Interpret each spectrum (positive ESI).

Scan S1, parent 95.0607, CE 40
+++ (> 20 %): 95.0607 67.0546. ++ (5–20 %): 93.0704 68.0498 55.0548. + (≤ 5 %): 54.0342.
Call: C5H7N2+; most likely C5H6N2 as [M+H]+. No structure assigned. The spectrum may be mixed. RT 14.6 min.

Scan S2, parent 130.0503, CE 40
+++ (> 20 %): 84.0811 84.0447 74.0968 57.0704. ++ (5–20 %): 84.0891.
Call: C5H8NO3+; most likely C5H7NO3 as [M+H]+. No structure assigned. The spectrum may be mixed. RT 14.6 min.

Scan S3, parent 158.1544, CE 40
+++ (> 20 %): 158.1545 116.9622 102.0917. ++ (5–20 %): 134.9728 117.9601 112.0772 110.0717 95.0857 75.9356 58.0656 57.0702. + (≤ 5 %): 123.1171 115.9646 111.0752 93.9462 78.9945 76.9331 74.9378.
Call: Tentative composition C9H20NO+. The spectrum may be mixed. RT 14.6 min.

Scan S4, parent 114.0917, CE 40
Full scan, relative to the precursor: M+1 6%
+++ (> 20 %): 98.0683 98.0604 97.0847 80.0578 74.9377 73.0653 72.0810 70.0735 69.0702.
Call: The ion is C6H12NO+. Some main peaks are unassigned, so the spectrum may be mixed. RT 14.6 min.

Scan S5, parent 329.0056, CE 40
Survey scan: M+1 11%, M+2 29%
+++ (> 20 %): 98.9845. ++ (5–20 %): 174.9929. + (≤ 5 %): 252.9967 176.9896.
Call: Tentative composition C9H19Cl3O4P+. Likely class: Organic phosphoric acids and derivatives. What was isolated is the M+2 isotope of that ion. RT 14.6 min.

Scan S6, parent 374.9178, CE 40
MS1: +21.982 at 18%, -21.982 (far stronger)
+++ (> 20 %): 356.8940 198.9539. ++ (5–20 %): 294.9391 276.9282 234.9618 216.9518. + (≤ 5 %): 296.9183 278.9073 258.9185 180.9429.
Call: Reads as inorganic or metal-containing ion. RT 14.6 min.

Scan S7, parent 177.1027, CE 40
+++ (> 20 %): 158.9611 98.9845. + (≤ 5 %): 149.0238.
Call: Tentative composition C10H13N2O+. Some main peaks are unassigned, so the spectrum may be mixed. The spectrum may be mixed. RT 14.6 min.

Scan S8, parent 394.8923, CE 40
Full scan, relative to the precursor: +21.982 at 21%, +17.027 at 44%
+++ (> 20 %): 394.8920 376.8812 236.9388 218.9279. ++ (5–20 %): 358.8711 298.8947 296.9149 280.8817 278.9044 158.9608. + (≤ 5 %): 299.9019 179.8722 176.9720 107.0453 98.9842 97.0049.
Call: Reads as inorganic or metal-containing ion. RT 14.6 min.

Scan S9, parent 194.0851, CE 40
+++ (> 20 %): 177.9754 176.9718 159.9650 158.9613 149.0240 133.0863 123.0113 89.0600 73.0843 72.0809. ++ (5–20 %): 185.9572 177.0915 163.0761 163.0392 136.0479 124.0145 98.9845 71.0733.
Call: The ion is C7H16NO3S+. Another ion of the same compound would help confirm this. Some main peaks are unassigned, so the spectrum may be mixed. The spectrum may be mixed. RT 14.6 min.

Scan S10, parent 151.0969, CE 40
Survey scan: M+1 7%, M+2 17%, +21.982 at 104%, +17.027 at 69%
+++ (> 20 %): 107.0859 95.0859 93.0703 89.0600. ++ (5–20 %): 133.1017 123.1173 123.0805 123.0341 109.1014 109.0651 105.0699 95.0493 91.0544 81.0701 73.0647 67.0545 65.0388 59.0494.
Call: [M+H]+ of C6H14O4; a weak lead is Triethylene glycol, OCCOCCOCCO or something close to it. RT 14.6 min.

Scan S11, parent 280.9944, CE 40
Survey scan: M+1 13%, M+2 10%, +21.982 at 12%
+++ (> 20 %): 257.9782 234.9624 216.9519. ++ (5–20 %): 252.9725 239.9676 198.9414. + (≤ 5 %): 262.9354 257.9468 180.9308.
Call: Reads as inorganic or metal-containing ion. RT 14.6 min.

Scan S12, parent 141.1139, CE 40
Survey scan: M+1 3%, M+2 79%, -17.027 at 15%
+++ (> 20 %): 141.1132 [C6H13N4+ (precursor)] 112.0870 [C5H10N3+ (loss of CH3N)] 85.0762 [C4H9N2+ (loss of C2H4N2)]. ++ (5–20 %): 95.0859 58.0655 [C3H8N+ (loss of C3H5N3)].
Call: [M+H]+ of C6H12N4; probably Methenamine, C1N2CN3CN1CN(C2)C3 or a near isomer. RT 14.6 min.
Ranked candidates for C6H12N4 [M+H]+: Methenamine, C1N2CN3CN1CN(C2)C3, p=0.15; none of these, p=0.85

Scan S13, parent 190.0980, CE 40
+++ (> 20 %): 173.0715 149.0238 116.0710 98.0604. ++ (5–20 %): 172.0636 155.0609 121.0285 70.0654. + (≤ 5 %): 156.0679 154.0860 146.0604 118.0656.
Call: The ion is C10H12N3O+. Some main peaks are unassigned, so the spectrum may be mixed. The spectrum may be mixed. RT 14.6 min.

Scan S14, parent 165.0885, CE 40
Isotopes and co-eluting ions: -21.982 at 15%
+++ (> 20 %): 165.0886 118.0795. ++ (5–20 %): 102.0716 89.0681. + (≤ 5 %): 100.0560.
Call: Tentative composition C8H14NaO2+. Another ion of the same compound would help confirm this. Some main peaks are unassigned, so the spectrum may be mixed. RT 14.6 min.

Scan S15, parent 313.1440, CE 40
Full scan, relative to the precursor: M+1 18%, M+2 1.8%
+++ (> 20 %): 149.0238 [C8H5O3+] 91.0545 [C7H7+]. ++ (5–20 %): 193.1343. + (≤ 5 %): 165.1395.
Call: [M+H]+ of C19H20O4; probably Benzyl butyl phthalate, CCCCOC(=O)c1ccccc1C(=O)OCc1ccccc1 or a near isomer. Likely class: Benzene and substituted derivatives. RT 14.6 min.
Ranked candidates for C19H20O4 [M+H]+: Benzyl butyl phthalate, CCCCOC(=O)c1ccccc1C(=O)OCc1ccccc1, p=0.86; none of these, p=0.14

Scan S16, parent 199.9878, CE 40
+++ (> 20 %): 158.9612 [CH5O5P2+ (loss of C2H3N)]. ++ (5–20 %): 176.9717. + (≤ 5 %): 78.9947.
Call: Tentative composition C3H8NO5P2+. RT 14.6 min.

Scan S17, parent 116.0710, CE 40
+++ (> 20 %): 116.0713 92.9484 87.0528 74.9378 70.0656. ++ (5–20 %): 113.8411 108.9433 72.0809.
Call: Tentative composition C5H10NO2+. Possibly formed in the source. Some main peaks are unassigned, so the spectrum may be mixed. The spectrum may be mixed. RT 14.6 min.

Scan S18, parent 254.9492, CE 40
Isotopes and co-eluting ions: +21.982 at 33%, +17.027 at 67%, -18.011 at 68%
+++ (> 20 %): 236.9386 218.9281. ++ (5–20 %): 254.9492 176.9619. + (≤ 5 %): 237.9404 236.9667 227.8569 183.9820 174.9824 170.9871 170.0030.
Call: Reads as inorganic or metal-containing ion. RT 14.6 min.

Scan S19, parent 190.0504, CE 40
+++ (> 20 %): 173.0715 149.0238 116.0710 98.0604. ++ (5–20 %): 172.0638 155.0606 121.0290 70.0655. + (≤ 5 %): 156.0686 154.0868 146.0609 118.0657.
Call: Tentative composition C10H8NO3+. This scan alone may not settle the call. The spectrum may be mixed. RT 14.6 min.

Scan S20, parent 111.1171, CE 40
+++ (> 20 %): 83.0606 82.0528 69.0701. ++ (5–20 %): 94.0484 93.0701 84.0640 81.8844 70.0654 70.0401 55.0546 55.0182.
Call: Low-mass fragments fit 69.0701 C5H9+, 55.0546 C4H7+. Formula: undetermined. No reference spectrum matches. The spectrum may be mixed. RT 14.6 min.

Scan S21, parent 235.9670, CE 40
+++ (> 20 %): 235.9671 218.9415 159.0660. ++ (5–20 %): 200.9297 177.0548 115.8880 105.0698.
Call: Reads as inorganic or metal-containing ion. RT 14.6 min.

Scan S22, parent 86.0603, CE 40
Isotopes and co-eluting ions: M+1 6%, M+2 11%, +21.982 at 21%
+++ (> 20 %): 86.0603 [C4H8NO+ (precursor)]. + (≤ 5 %): 69.0338 [C4H5O+ (loss of NH3)] 58.0653 [C3H8N+ (loss of CO)] 57.0341 [C3H5O+ (loss of CH3N)].
Call: The ion is C4H8NO+. This scan alone may not settle the call. RT 14.6 min.
Ranked candidates for C4H7NO [M+H]+: 3-ethylaziridin-2-one, CCC1NC1=O, p=0.30; Methacrylamide, C=C(C)C(N)=O, p=0.16; 3,3-dimethylaziridin-2-one, CC1(C)NC1=O, p=0.07; 3-aminobut-3-en-2-one, C=C(N)C(C)=O, p=0.06; none of these, p=0.41

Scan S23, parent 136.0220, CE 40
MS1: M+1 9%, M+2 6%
+++ (> 20 %): 136.0220 [C7H6NS+ (precursor)]. ++ (5–20 %): 109.0111 [C6H5S+ (loss of HCN)]. + (≤ 5 %): 61.9744.
Call: The ion is C7H6NS+. This scan alone may not settle the call. RT 14.6 min.

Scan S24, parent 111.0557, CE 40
+++ (> 20 %): 111.0558 [C5H7N2O+ (precursor)] 83.0606 [C4H7N2+ (loss of CO)] 82.0529. ++ (5–20 %): 84.0641 70.0655 69.0702. + (≤ 5 %): 94.0483 70.0401 55.0548 [C4H7+ (loss of CN2O)] 51.9542 51.0189.
Call: C5H7N2O+; most likely C5H6N2O as [M+H]+. No structure assigned. This scan alone may not settle the call. The spectrum may be mixed. RT 14.6 min.
Ranked candidates for C5H6N2O [M+H]+: Imidazole-4-acetaldehyde, O=CCc1c[nH]cn1, p=0.32; none of these, p=0.68

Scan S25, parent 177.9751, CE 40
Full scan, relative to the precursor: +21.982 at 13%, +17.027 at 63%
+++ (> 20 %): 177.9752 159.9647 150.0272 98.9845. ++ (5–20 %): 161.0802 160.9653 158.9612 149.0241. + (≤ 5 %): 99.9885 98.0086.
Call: The ion is CH7O6P2+. What was isolated is the M+1 isotope of that ion. RT 14.6 min.

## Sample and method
MS platform: Thermo Q Exactive HF-X Orbitrap
Sample: run type: pooled QC; method: positive ion data-dependent MS/MS; material: Blood (serum); chromatography: HILIC; SeQuant ZIC- pHILIC (150 x 2.1mm,5um)
Study: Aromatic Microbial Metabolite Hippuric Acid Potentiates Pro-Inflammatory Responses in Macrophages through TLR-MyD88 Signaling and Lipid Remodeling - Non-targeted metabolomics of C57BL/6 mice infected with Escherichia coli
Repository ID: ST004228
